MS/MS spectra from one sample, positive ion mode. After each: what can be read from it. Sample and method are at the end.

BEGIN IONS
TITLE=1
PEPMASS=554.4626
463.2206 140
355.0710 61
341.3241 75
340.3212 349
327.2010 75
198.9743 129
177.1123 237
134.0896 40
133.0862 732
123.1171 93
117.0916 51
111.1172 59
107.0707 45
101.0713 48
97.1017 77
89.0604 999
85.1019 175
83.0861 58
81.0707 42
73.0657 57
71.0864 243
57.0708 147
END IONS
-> Tentatively CCCCCCCCCCCCCCCOCCOCCOCCOCCOCCOCCOCCO or a related isomer (C29H60O8, [M+NH4]+). (p = 0.61). Elutes at 1069 s.
Peak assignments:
- 57.0708 C4H9+
- 71.0864 C5H11+
- 73.0657 C4H9O+
- 81.0707 C6H9+
- 83.0861 C6H11+
- 85.1019 C6H13+
- 97.1017 C7H13+
- 107.0707 C4H11O3+
- 111.1172 C8H15+
- 117.0916 C6H13O2+
- 123.1171 C9H15+
Possible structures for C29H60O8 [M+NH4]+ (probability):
- 0.61 CCCCCCCCCCCCCCCOCCOCCOCCOCCOCCOCCOCCO
- 0.39 not listed

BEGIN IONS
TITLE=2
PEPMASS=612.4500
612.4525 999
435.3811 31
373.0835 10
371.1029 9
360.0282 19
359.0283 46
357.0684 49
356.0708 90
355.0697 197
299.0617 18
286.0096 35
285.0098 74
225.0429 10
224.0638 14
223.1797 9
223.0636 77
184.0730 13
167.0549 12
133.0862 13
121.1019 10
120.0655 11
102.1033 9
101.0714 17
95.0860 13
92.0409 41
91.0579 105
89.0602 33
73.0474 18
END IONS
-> Small ions: 121.1019 C9H13+, 120.0655 C4H10NO3+, 101.0714 C4H9N2O+, 95.0860 C7H11+, 89.0602 C4H9O2+. Possible markers: 89.0602 (polyethylene glycol unit). Elutes at 1072 s.

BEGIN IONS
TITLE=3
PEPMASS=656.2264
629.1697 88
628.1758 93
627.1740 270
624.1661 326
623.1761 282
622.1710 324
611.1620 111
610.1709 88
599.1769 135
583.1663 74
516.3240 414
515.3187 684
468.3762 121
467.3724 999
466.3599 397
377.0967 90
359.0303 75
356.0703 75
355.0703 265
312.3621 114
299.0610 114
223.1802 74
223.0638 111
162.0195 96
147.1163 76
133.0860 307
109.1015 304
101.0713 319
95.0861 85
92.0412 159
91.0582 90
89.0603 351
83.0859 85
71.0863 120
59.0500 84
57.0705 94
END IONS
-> Small ions: 109.1015 C8H13+, 101.0713 C4H9N2O+, 95.0861 C7H11+, 89.0603 C4H9O2+, 83.0859 C6H11+, 71.0863 C5H11+, 59.0500 C3H7O+, 57.0705 C4H9+. Possible markers: 89.0603 (polyethylene glycol unit). Elutes at 1069 s.

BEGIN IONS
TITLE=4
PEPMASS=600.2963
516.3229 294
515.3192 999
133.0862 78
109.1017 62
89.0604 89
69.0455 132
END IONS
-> Small ions: 109.1017 C8H13+, 89.0604 C4H9O2+, 69.0455 C3H5N2+. Elutes at 1072 s.

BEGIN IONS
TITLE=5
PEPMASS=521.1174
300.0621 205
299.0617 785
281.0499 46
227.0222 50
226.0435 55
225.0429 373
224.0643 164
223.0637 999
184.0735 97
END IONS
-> Reads as siloxane background ion. (p = 0.95). Elutes at 1072 s.

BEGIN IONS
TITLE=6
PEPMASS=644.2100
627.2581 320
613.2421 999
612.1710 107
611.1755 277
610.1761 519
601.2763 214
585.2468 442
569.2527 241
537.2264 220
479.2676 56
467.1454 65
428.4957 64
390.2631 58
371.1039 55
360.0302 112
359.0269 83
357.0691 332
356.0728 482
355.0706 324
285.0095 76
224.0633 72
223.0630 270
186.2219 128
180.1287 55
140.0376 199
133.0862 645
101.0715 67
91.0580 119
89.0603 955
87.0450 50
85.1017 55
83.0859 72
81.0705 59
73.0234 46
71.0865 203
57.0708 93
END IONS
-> Small ions: 101.0715 C4H9N2O+, 89.0603 C4H9O2+, 87.0450 C4H7O2+, 85.1017 C6H13+, 83.0859 C6H11+, 81.0705 C6H9+, 71.0865 C5H11+, 57.0708 C4H9+. Possible markers: 89.0603 (polyethylene glycol unit). Elutes at 1062 s.

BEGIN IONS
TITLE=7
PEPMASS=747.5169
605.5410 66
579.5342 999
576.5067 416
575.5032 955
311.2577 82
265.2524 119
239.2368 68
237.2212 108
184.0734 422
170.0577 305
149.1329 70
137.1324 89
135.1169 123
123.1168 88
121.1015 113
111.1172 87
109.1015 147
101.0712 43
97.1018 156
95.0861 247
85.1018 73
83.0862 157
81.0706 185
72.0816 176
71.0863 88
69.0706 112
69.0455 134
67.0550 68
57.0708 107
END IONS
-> Small ions: 149.1329 C11H17+, 137.1324 C10H17+, 135.1169 C10H15+, 123.1168 C9H15+, 121.1015 C9H13+, 111.1172 C8H15+, 109.1015 C8H13+, 97.1018 C7H13+, 95.0861 C7H11+, 85.1018 C6H13+, 83.0862 C6H11+, 81.0706 C6H9+, 72.0816 C4H10N+, 71.0863 C5H11+, 69.0706 C5H9+, 69.0455 C3H5N2+, 67.0550 C5H7+, 57.0708 C4H9+. Elutes at 1066 s.

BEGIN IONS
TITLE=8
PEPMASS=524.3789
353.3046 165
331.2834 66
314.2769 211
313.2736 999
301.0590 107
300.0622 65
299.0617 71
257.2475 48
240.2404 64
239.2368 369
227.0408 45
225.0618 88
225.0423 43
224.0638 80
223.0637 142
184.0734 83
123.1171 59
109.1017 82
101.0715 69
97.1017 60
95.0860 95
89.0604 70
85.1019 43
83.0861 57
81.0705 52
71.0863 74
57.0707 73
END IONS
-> Ion C26H54NO9+, likely [M+NH4]+ of C26H50O9; structure open. (p = 0.78). Elutes at 1074 s.
Peak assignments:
- 57.0707 C4H9+
- 71.0863 C5H11+
- 81.0705 C6H9+
- 83.0861 C6H11+
- 85.1019 C6H13+
- 89.0604 C4H9O2+
- 95.0860 C7H11+
- 97.1017 C7H13+
- 109.1017 C8H13+
- 123.1171 C9H15+
- 225.0618 C7H13O8+
- 227.0408 C6H11O9+
- 239.2368 C16H31O+
- 257.2475 C16H33O2+
- 313.2736 C19H37O3+

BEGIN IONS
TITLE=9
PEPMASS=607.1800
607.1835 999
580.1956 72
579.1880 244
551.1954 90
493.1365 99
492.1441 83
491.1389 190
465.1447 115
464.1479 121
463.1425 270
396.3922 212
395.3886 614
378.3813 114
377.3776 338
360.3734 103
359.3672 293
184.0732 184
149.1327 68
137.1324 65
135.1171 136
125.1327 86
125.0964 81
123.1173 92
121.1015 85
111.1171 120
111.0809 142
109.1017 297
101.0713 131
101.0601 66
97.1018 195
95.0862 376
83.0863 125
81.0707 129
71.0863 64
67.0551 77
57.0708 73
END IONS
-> Neutral losses: CO to 579.1880. Small ions: 149.1327 C11H17+, 137.1324 C10H17+, 135.1171 C10H15+, 125.1327 C9H17+, 123.1173 C9H15+, 121.1015 C9H13+, 111.1171 C8H15+, 111.0809 C7H11O+, 109.1017 C8H13+, 101.0713 C4H9N2O+, 97.1018 C7H13+, 95.0862 C7H11+, 83.0863 C6H11+, 81.0707 C6H9+, 71.0863 C5H11+, 67.0551 C5H7+, 57.0708 C4H9+. Elutes at 1075 s.

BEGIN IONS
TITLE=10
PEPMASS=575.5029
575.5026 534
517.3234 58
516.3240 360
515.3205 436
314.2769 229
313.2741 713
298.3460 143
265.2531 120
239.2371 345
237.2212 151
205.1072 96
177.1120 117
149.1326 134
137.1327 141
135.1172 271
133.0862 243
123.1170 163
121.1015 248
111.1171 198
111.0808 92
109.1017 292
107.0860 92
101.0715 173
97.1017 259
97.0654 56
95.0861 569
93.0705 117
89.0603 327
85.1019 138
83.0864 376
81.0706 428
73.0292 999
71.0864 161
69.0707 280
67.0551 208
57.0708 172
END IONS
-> Best ion formula, uncertain: C37H67O4+. (p = 0.82). Elutes at 1072 s.
Peak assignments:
- 57.0708 C4H9+
- 67.0551 C5H7+
- 69.0707 C5H9+
- 71.0864 C5H11+
- 73.0292 C3H5O2+
- 81.0706 C6H9+
- 83.0864 C6H11+
- 85.1019 C6H13+
- 93.0705 C7H9+
- 95.0861 C7H11+
- 97.0654 C6H9O+
- 97.1017 C7H13+
- 107.0860 C8H11+
- 109.1017 C8H13+
- 111.0808 C7H11O+
- 111.1171 C8H15+
- 121.1015 C9H13+
- 123.1170 C9H15+
- 135.1172 C10H15+
- 137.1327 C10H17+
- 149.1326 C11H17+
- 237.2212 C16H29O+
- 239.2371 C16H31O+
- 265.2531 C18H33O+
- 313.2741 C19H37O3+
- 575.5026 C37H67O4+ (precursor)

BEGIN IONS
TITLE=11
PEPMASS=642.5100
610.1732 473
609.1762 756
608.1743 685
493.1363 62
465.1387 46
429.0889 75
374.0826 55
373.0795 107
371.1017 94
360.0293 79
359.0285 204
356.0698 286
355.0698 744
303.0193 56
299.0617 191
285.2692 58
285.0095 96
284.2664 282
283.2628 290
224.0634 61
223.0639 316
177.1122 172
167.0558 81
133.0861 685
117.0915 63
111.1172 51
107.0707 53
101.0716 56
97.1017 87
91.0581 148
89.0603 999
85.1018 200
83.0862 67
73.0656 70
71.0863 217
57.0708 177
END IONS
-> Best ion formula, uncertain: C40H68NO5+. Some main peaks are unassigned, so the spectrum may be mixed. Elutes at 1065 s.

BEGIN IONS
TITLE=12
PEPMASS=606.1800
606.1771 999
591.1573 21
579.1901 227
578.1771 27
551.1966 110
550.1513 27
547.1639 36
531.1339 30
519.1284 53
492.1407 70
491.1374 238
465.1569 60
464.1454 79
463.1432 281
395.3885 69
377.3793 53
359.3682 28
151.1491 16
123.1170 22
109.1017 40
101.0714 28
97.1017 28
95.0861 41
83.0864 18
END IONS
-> Small ions: 151.1491 C11H19+, 123.1170 C9H15+, 109.1017 C8H13+, 101.0714 C4H9N2O+, 97.1017 C7H13+, 95.0861 C7H11+, 83.0864 C6H11+. Elutes at 1067 s.

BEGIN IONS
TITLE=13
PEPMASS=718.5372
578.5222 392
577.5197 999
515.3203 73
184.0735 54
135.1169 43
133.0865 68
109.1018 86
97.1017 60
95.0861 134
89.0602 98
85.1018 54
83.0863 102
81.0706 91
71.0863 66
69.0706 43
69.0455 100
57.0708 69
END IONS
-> The ion is C39H77NO8P+. A better scan would help confirm this. (p = 0.93). Elutes at 1074 s.
Peak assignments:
- 57.0708 C4H9+
- 69.0706 C5H9+
- 71.0863 C5H11+
- 81.0706 C6H9+
- 83.0863 C6H11+
- 85.1018 C6H13+
- 95.0861 C7H11+
- 97.1017 C7H13+
- 109.1018 C8H13+
- 135.1169 C10H15+
- 184.0735 C5H15NO4P+
- 577.5197 C37H69O4+ loss of C2H8NO4P

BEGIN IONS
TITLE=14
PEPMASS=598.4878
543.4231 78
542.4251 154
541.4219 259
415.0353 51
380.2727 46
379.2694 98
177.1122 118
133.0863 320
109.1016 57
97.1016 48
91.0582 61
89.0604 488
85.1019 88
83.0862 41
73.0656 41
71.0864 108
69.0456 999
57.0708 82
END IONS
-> The ion is C31H68NO9+. Elutes at 1071 s.

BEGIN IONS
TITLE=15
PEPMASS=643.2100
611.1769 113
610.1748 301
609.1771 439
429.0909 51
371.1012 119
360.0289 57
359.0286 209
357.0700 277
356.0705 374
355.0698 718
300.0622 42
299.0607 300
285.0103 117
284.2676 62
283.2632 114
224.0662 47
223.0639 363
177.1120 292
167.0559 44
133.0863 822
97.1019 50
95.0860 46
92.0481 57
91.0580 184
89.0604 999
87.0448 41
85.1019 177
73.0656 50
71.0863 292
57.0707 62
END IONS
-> Small ions: 97.1019 C7H13+, 89.0604 C4H9O2+, 85.1019 C6H13+, 73.0656 C4H9O+, 71.0863 C5H11+, 57.0707 C4H9+. Possible markers: 89.0604 (polyethylene glycol unit). Elutes at 1068 s.

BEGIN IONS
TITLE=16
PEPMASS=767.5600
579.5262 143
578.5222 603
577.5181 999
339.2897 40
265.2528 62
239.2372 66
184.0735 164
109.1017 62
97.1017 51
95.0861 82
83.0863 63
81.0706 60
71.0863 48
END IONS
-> Small ions: 109.1017 C8H13+, 97.1017 C7H13+, 95.0861 C7H11+, 83.0863 C6H11+, 81.0706 C6H9+. Elutes at 1068 s.

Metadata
Source: Nostoc punctiforme
Mass spectrometer: Q Exactive
Preparation in this study: Colonies and surrounding agar extracted; analysed by UPLC-MS on a Q Exactive.
Sample: strain: ATCC 29133 (PCC 73102); extract: colony and surrounding agar; genotype: wild type
Dataset: Nostoc punctiforme ATCC 29133
Accession: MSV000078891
